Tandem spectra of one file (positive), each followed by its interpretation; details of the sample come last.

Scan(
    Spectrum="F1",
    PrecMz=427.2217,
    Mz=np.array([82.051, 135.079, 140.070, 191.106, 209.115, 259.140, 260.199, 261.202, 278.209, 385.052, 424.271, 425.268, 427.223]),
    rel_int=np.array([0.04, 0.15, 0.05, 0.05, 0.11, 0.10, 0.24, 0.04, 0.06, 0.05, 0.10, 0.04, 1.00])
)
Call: C24H31N2O5+; most likely C24H30N2O5 as [M+H]+. No structure assigned. Estimated probability 0.78. Retention 4.5 min.
Candidates for C24H30N2O5 [M+H]+, with the chance of each: CC(C)(c1ccc(OCC(O)CO)cc1)c1ccc(OCC(O)Cn2ccnc2)cc1 (in silico): 0.19; none of these: 0.81

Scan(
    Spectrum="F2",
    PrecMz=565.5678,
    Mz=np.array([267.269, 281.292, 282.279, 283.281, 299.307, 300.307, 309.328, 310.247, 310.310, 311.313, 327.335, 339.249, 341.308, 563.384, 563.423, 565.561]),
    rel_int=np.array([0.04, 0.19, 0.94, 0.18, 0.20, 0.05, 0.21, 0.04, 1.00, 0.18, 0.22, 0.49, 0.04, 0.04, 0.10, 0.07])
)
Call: Tentatively N-[2-(hexadecanoylamino)ethyl]octadecanamide, CCCCCCCCCCCCCCCCCC(=O)NCCNC(=O)CCCCCCCCCCCCCCC or a related isomer (C36H72N2O2, [M+H]+). This scan alone may not settle the call. Estimated probability 0.67. Retention 9.2 min.
Candidates for C36H72N2O2 [M+H]+, with the chance of each: N-[2-(hexadecanoylamino)ethyl]octadecanamide, CCCCCCCCCCCCCCCCCC(=O)NCCNC(=O)CCCCCCCCCCCCCCC: 0.67; none of these: 0.33

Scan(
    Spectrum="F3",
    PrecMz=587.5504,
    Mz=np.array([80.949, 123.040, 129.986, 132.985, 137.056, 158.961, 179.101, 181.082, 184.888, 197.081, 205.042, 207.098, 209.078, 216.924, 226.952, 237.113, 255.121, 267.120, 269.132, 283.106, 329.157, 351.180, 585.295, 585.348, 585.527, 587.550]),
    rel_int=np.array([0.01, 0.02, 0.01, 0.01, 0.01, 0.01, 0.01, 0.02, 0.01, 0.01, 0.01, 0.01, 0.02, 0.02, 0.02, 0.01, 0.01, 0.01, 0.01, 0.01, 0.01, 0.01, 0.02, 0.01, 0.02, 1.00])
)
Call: Composition C36H72N2NaO2+; not identified further. Another ion of the same compound would help confirm this. Retention 13.0 min.

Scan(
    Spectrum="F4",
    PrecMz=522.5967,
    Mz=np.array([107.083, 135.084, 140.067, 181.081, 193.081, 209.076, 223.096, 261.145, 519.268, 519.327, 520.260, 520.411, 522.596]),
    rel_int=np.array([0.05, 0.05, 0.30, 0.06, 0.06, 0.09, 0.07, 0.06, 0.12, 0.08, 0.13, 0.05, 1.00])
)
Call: Tentative composition C36H76N+. This scan alone may not settle the call. Retention 8.9 min.

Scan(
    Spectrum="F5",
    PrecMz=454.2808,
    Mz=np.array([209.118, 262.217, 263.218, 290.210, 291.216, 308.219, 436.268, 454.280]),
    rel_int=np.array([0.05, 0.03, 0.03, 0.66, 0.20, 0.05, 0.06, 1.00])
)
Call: C24H40NO7+; most likely C24H39NO7 as [M+H]+. No structure assigned. Estimated probability 0.87. Retention 4.5 min.

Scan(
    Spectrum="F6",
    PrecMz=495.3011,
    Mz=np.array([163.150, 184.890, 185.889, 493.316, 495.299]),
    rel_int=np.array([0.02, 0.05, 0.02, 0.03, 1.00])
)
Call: Composition C29H45NaO3P+; not identified further. Another ion of the same compound would help confirm this. Retention 9.8 min.

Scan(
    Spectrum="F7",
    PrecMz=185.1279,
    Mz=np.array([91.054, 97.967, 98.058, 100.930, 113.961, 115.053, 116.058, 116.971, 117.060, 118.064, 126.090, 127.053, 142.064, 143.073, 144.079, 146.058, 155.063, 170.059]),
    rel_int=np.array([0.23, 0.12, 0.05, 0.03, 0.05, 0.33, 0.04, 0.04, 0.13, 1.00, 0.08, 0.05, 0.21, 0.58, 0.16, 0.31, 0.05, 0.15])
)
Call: Tentative composition C9H17N2O2+. Much of the strong signal is not assigned to this ion. Retention 1.0 min.

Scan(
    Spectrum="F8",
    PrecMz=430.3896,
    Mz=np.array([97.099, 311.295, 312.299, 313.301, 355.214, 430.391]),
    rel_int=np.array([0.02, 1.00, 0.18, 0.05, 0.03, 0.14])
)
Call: Tentatively bis(2-hydroxyethyl)-methyl-(2-octadecanoyloxyethyl)azanium, CCCCCCCCCCCCCCCCCC(=O)OCC[N+](C)(CCO)CCO or a related isomer (C25H52NO4, [M]+). Estimated probability 0.62. Retention 8.0 min.
Candidates, with the chance of each: bis(2-hydroxyethyl)-methyl-(2-octadecanoyloxyethyl)azanium, CCCCCCCCCCCCCCCCCC(=O)OCC[N+](C)(CCO)CCO as [M]+: 0.62; 2-(2-prop-2-enoxyethoxy)ethyl octadecanoate, C=CCOCCOCCOC(=O)CCCCCCCCCCCCCCCCC as [M+NH4]+: 0.04; 2-[2-[2-(methylamino)ethoxy]ethoxy]ethyl octadecanoate, CCCCCCCCCCCCCCCCCC(=O)OCCOCCOCCNC as [M+H]+: 0.03; none of these: 0.31

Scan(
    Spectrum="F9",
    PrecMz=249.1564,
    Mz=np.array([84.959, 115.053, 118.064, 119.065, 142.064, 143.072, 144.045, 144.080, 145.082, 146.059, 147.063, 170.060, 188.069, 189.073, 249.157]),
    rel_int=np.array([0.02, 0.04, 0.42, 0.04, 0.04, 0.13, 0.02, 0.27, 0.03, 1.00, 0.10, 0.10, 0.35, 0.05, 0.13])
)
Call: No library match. Formula: undetermined. Retention 1.6 min.

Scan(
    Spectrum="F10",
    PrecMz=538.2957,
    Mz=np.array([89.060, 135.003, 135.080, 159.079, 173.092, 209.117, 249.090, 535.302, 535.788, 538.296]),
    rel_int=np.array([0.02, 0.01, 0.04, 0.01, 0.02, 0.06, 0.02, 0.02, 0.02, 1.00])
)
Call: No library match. Candidate ion formulas, none certain: C26H45NNaO9+, score 0.13. Small ions: 89.060 C4H9O2+. Retention 4.5 min.

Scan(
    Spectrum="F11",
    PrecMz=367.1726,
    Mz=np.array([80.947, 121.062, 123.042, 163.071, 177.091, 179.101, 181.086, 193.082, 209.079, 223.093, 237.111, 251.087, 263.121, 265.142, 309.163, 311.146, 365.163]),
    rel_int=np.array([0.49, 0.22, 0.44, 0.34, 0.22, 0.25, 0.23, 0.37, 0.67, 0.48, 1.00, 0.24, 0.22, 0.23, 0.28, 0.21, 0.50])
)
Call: Tentative composition C19H27O7+. This scan alone may not settle the call. Estimated probability 0.73. Retention 12.2 min.
Candidates for C19H28O8 [M+H-H2O]+, with the chance of each: Artesunate, CC1CCC2C(C)C(OC(=O)CCC(=O)O)OC3OC4(C)CCC1C32OO4: 0.21; none of these: 0.79

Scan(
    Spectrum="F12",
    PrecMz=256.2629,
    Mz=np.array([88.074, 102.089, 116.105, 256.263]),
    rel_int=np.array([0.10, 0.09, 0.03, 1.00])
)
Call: [M+H]+ of C16H33NO; probably Palmitamide, CCCCCCCCCCCCCCCC(N)=O or a near isomer. Class: Fatty Acyls. Estimated probability 0.77. Retention 8.4 min.
Candidates for C16H33NO [M+H]+, with the chance of each: Palmitamide, CCCCCCCCCCCCCCCC(N)=O: 0.77; none of these: 0.23

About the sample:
Organism: Homo sapiens
MS platform: maXis
Preparation in this study: C18 reversed-phase UPLC coupled to a Bruker Daltonics maXis Impact QTOF mass spectrometer for untargeted metabolomics.
Method: C18 RP-UPLC, Bruker maXis Impact
Title: ONR Fecal match - ONR Plasma match
